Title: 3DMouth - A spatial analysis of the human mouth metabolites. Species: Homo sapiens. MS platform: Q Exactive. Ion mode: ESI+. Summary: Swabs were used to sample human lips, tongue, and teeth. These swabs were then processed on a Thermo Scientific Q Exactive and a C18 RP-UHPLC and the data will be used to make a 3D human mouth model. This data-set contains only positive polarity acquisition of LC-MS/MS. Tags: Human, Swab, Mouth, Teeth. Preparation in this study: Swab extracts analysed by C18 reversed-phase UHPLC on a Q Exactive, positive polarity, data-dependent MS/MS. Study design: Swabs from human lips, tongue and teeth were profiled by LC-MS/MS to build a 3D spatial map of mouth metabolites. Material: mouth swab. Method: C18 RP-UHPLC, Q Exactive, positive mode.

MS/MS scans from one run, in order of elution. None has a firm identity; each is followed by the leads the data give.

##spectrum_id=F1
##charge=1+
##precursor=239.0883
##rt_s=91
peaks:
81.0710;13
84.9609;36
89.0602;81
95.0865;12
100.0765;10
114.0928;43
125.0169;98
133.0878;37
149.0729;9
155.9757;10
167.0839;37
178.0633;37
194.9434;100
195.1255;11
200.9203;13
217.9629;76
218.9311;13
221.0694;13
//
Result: Low-mass fragments fit 95.0865 C7H11+, 89.0602 C4H9O2+. Commonly read as 89.0602 (polyethylene glycol unit), though other structures fit.

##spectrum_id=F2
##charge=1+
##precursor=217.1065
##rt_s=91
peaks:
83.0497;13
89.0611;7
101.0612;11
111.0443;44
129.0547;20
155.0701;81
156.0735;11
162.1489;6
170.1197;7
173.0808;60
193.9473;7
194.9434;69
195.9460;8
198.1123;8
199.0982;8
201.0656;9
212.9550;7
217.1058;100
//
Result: Low-mass fragments fit 83.0497 C5H7O+.

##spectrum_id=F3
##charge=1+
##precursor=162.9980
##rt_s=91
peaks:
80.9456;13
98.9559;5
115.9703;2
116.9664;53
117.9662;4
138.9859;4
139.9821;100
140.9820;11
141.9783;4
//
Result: Reads as inorganic or metal-containing ion. Confidence 0.80.

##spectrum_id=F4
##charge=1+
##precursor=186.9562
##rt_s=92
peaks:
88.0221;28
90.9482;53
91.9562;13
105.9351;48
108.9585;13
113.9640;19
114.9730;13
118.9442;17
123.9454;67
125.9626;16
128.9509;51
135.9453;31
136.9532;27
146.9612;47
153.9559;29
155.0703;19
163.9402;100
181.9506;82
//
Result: Reads as inorganic or metal-containing ion. Confidence 0.80.

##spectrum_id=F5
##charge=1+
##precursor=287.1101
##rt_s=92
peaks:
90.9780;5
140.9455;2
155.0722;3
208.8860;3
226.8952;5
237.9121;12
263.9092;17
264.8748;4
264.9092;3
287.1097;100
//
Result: Reads as inorganic or metal-containing ion. Confidence 0.80.

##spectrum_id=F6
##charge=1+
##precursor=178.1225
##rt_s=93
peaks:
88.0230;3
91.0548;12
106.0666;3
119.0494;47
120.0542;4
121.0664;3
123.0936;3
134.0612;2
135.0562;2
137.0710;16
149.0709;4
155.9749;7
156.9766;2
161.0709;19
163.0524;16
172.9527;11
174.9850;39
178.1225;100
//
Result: Mass differences fit C3H9N to 119.0494. Ion formula C11H16NO+; adduct and structure open.

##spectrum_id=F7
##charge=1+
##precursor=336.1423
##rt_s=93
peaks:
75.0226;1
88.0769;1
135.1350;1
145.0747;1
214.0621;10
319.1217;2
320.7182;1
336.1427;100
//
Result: Ion C16H19N5NaO2+, likely [M+Na]+ of C16H19N5O2; structure open. A better scan would help confirm this. Confidence 0.82.

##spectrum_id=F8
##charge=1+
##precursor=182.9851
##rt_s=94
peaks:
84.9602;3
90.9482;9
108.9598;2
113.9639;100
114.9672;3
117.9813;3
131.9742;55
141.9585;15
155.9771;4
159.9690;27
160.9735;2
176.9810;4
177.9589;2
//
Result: Reads as inorganic or metal-containing ion. Confidence 0.80.
